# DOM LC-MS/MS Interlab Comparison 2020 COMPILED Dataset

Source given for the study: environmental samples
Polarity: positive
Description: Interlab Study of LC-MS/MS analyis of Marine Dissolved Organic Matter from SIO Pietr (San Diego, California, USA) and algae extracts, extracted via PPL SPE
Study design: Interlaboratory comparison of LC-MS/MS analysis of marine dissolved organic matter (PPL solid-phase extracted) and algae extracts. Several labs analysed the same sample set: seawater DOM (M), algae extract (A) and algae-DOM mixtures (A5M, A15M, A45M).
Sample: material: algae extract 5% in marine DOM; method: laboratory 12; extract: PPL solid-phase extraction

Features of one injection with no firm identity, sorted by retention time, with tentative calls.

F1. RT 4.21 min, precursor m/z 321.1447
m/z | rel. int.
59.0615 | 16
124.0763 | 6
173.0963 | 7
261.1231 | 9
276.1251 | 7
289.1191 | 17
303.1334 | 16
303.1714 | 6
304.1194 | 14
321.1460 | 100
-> Composition C16H21N2O5+; not identified further. This scan alone may not settle the call. Confidence 0.96.
Ranked candidates for C16H22N2O6 [M+H-H2O]+: Pyriferine b, C=C1CCC(OC)C(=O)C1=C(O)C1(C)NC(=O)CCC(N)C(=O)O1: 0.11; other: 0.89
Peaks: 321.1460: C16H21N2O5+ (precursor); 304.1194: C16H18NO5+ (NH3 lost); 276.1251: C15H18NO4+ (CH3NO lost); 124.0763: C7H10NO+ (C9H11NO4 lost); 59.0615: C2H7N2+

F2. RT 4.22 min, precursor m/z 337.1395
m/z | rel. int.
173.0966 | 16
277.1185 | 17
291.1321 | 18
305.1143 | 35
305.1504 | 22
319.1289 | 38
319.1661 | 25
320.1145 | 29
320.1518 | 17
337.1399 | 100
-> Ion C16H21N2O6+, likely [M+H]+ of C16H20N2O6; structure open.

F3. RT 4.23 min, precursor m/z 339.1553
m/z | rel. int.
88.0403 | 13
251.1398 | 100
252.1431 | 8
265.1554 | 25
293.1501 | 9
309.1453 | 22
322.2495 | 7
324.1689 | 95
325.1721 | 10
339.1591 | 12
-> Composition C16H23N2O6+; not identified further. This scan alone may not settle the call.

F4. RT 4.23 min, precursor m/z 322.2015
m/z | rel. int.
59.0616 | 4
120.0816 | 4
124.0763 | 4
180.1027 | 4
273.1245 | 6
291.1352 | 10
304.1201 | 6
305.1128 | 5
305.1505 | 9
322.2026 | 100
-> Tentative composition C18H28NO4+.

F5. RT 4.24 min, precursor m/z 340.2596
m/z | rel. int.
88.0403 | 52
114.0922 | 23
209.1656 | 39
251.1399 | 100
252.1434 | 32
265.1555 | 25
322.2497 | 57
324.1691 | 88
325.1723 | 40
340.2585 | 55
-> Composition C18H34N3O3+; not identified further. This scan alone may not settle the call.

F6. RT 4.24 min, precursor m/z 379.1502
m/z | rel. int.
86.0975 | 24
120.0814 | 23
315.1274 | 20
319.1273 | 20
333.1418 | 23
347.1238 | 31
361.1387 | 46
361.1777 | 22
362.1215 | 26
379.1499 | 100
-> Tentative composition C18H23N2O7+. Another ion of the same compound would help confirm this. Confidence 0.62.
Peaks: 379.1499: C18H23N2O7+ (precursor); 120.0814: C8H10N+; 86.0975: C5H12N+

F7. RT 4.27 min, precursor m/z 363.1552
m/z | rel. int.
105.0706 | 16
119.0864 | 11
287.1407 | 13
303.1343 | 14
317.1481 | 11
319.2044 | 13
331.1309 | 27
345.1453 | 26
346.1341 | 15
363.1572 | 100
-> Tentative composition C18H23N2O6+. Confidence 0.72.
Peaks: 363.1572: C18H23N2O6+ (precursor); 331.1309: C17H19N2O5+ (CH4O lost); 287.1407: C16H19N2O3+ (C2H4O3 lost); 119.0864: C9H11+; 105.0706: C8H9+

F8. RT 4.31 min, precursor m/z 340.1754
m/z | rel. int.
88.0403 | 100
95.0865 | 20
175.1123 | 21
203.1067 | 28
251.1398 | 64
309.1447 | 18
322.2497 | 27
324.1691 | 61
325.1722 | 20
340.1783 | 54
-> Ion C17H26NO6+, likely [M+H]+ of C17H25NO6; structure open.

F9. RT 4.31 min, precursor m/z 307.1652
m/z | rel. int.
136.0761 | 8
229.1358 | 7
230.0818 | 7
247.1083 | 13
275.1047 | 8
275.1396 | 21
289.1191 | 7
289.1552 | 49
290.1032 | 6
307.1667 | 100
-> Composition C16H23N2O4+; not identified further. This scan alone may not settle the call.

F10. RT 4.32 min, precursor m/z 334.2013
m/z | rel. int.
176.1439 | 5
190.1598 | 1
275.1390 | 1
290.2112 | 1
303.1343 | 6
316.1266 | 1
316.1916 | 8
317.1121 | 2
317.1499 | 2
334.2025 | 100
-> Composition C19H28NO4+; not identified further.

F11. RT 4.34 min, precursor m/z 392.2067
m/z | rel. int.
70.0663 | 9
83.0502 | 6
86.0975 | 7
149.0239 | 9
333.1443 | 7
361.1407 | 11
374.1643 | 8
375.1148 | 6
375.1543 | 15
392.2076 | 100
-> Tentative composition C21H30NO6+. Confidence 0.56.
Peaks: 392.2076: C21H30NO6+ (precursor); 149.0239: C8H5O3+; 86.0975: C5H12N+; 83.0502: C5H7O+; 70.0663: C4H8N+

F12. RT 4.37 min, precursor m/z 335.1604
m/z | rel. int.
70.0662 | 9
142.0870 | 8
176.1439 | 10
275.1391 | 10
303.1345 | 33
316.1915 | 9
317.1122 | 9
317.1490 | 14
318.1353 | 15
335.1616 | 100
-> Tentative composition C17H23N2O5+. This scan alone may not settle the call. Confidence 0.88.
Peaks: 335.1616: C17H23N2O5+ (precursor); 318.1353: C17H20NO5+ (NH3 lost); 176.1439: C12H18N+ (C5H5NO5 lost); 142.0870: C7H12NO2+ (C10H11NO3 lost); 70.0662: C4H8N+

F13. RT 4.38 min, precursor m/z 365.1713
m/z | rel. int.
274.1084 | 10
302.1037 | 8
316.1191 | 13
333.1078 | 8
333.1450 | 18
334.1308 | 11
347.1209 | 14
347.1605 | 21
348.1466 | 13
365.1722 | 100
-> Ion C18H25N2O6+, likely [M+NH4]+ of C18H21NO6; structure open.

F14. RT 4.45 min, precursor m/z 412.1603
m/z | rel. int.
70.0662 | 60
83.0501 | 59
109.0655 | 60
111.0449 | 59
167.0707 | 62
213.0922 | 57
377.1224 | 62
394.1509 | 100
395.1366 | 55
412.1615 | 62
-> Composition C19H26NO9+; not identified further. Confidence 1.00.
Peaks: 412.1615: C19H26NO9+ (precursor); 395.1366: C19H23O9+ (NH3 lost); 213.0922: C14H13O2+ (C5H13NO7 lost); 167.0707: C9H11O3+; 111.0449: C6H7O2+; 109.0655: C7H9O+; 83.0501: C5H7O+

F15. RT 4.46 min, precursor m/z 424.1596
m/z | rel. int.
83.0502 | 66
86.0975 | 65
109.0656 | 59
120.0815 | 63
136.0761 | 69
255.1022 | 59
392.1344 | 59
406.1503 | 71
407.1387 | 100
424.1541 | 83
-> Tentative composition C20H26NO9+. Confidence 0.69.
Peaks: 109.0656: C7H9O+; 83.0502: C5H7O+

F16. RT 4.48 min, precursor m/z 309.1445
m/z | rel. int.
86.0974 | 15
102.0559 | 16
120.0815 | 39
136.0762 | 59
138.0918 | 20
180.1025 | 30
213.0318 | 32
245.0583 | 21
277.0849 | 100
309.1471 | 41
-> Ion C15H21N2O5+, likely [M+H]+ of C15H20N2O5; structure open. Likely class: Carboxylic acids and derivatives. Confidence 0.96.
Peaks: 309.1471: C15H21N2O5+ (precursor); 180.1025: C10H14NO2+ (C5H7NO3 lost); 138.0918: C8H12NO+ (C7H9NO4 lost); 136.0762: C8H10NO+ (C7H11NO4 lost); 120.0815: C8H10N+ (C7H11NO5 lost); 102.0559: C4H8NO2+; 86.0974: C5H12N+

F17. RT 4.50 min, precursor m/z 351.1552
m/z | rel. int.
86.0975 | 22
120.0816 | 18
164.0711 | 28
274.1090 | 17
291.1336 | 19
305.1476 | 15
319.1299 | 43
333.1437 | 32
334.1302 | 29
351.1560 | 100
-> Tentative composition C17H23N2O6+. Confidence 0.67.
Peaks: 351.1560: C17H23N2O6+ (precursor); 334.1302: C17H20NO6+ (NH3 lost); 274.1090: C15H16NO4+ (C2H7NO2 lost); 164.0711: C9H10NO2+ (C8H13NO4 lost); 120.0816: C8H10N+; 86.0975: C5H12N+

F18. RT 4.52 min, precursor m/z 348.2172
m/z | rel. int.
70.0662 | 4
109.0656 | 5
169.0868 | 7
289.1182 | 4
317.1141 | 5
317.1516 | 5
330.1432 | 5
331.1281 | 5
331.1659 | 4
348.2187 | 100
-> Composition C20H30NO4+; not identified further.

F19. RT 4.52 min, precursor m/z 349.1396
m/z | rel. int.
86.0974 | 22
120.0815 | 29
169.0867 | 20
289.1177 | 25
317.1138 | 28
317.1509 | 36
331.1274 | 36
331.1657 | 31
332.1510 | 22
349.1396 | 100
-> Tentative composition C17H21N2O6+. Confidence 0.62.
Peaks: 349.1396: C17H21N2O6+ (precursor); 169.0867: C9H13O3+ (C8H8N2O3 lost); 120.0815: C8H10N+; 86.0974: C5H12N+

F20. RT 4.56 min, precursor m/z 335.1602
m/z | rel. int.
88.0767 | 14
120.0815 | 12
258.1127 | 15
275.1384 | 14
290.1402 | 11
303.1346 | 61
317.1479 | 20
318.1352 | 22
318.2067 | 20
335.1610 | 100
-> Tentative composition C17H23N2O5+. Another ion of the same compound would help confirm this. Confidence 0.58.
Peaks: 335.1610: C17H23N2O5+ (precursor); 318.1352: C17H20NO5+ (NH3 lost); 290.1402: C16H20NO4+ (CH3NO lost); 120.0815: C8H10N+; 88.0767: C4H10NO+

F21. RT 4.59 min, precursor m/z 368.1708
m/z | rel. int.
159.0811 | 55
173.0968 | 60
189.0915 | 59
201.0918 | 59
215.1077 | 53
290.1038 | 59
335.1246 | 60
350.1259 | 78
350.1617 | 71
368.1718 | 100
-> Tentative composition C18H26NO7+. Another ion of the same compound would help confirm this. Confidence 0.74.
Peaks: 368.1718: C18H26NO7+ (precursor); 350.1617: C18H24NO6+ (H2O lost); 290.1038: C15H16NO5+ (C3H10O2 lost); 215.1077: C14H15O2+ (C4H11NO5 lost); 201.0918: C13H13O2+ (C5H13NO5 lost); 189.0915: C12H13O2+ (C6H13NO5 lost); 173.0968: C12H13O+ (C6H13NO6 lost); 159.0811: C11H11O+

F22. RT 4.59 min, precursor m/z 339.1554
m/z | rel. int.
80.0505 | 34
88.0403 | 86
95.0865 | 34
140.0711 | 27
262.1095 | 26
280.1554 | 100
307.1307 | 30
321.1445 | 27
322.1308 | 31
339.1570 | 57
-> Tentative composition C16H23N2O6+. Confidence 0.75.
Peaks: 339.1570: C16H23N2O6+ (precursor); 322.1308: C16H20NO6+ (NH3 lost); 307.1307: C15H19N2O5+ (CH4O lost); 280.1554: C15H22NO4+ (CHNO2 lost); 262.1095: C14H16NO4+ (C2H7NO2 lost); 140.0711: C7H10NO2+ (C9H13NO4 lost); 95.0865: C7H11+; 88.0403: C3H6NO2+; 80.0505: C5H6N+

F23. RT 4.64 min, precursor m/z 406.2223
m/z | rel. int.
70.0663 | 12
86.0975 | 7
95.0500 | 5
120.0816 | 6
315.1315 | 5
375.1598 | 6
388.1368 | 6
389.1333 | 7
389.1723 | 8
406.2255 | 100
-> Tentative composition C22H32NO6+. Confidence 0.90.
Peaks: 406.2255: C22H32NO6+ (precursor); 95.0500: C6H7O+

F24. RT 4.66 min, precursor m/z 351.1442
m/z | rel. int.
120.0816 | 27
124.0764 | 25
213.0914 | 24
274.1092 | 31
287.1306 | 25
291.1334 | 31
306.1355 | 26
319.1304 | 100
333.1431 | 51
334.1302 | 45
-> Precursor loses CH2O2 + H2O to 287.1306. Low-mass fragments fit 124.0764 C7H10NO+, 120.0816 C8H10N+. Possible markers: 120.0816 (phenylalanine immonium).

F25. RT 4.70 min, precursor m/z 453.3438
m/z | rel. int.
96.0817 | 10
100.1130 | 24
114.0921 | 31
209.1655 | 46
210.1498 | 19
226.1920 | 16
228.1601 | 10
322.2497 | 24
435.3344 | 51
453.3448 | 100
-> Composition C24H45N4O4+; not identified further. Likely class: Lactams. Confidence 0.99.
Peaks: 453.3448: C24H45N4O4+ (precursor); 226.1920: C12H24N3O+; 210.1498: C12H20NO2+; 209.1655: C12H21N2O+; 114.0921: C6H12NO+; 100.1130: C6H14N+; 96.0817: C6H10N+

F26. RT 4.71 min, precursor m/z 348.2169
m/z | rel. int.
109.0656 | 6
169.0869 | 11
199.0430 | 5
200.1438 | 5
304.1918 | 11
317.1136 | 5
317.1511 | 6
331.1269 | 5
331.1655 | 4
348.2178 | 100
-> Composition C20H30NO4+; not identified further.

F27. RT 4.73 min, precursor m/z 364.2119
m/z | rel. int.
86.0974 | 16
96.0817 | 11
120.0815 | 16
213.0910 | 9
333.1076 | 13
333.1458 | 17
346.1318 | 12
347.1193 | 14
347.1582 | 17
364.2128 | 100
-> Tentative composition C20H30NO5+.

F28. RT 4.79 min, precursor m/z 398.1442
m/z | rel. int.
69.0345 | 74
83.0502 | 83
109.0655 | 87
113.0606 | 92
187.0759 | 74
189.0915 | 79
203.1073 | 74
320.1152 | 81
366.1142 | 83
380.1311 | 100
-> Tentative composition C18H24NO9+. Confidence 0.57.
Peaks: 320.1152: C16H18NO6+ (C2H6O3 lost); 203.1073: C13H15O2+ (C5H9NO7 lost); 189.0915: C12H13O2+; 187.0759: C12H11O2+; 113.0606: C6H9O2+; 109.0655: C7H9O+; 83.0502: C5H7O+; 69.0345: C4H5O+

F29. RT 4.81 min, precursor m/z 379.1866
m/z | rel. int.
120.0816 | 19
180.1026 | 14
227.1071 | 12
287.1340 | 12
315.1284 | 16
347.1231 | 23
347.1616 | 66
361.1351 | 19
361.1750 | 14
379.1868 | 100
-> Low-mass fragments fit 120.0816 C8H10N+. Possible markers: 120.0816 (phenylalanine immonium).

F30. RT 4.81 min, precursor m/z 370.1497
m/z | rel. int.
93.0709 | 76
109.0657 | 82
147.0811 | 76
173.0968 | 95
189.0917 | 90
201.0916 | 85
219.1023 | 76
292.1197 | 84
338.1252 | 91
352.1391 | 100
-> Composition C17H24NO8+; not identified further. Confidence 0.99.
Peaks: 338.1252: C16H20NO7+ (CH4O lost); 292.1197: C15H18NO5+ (C2H6O3 lost); 219.1023: C13H15O3+ (C4H9NO5 lost); 201.0916: C13H13O2+ (C4H11NO6 lost); 189.0917: C12H13O2+ (C5H11NO6 lost); 173.0968: C12H13O+ (C5H11NO7 lost); 147.0811: C10H11O+; 109.0657: C7H9O+; 93.0709: C7H9+

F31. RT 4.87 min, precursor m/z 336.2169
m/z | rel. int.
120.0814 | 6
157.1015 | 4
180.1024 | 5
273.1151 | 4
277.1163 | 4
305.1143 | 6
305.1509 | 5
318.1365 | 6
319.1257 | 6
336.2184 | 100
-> Composition C19H30NO4+; not identified further.

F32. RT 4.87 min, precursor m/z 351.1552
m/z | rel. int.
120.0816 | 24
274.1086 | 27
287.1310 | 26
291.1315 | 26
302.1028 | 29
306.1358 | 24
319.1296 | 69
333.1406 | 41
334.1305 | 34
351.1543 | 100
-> Precursor loses NH3 to 334.1305, CH3NO to 306.1358. Low-mass fragments fit 120.0816 C8H10N+. Possible markers: 120.0816 (phenylalanine immonium).

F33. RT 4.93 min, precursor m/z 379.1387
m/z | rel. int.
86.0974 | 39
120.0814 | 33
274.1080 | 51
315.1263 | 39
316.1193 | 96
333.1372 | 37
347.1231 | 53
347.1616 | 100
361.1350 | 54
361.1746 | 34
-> Low-mass fragments fit 120.0814 C8H10N+, 86.0974 C5H12N+. Possible markers: 120.0814 (phenylalanine immonium), 86.0974 (leucine or isoleucine immonium).

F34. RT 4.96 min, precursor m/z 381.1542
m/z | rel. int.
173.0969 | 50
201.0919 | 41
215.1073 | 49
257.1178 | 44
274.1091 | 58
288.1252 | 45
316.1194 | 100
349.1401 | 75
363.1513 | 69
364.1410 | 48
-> Ion C19H25O8+, likely [M+H]+ of C19H24O8; structure open.
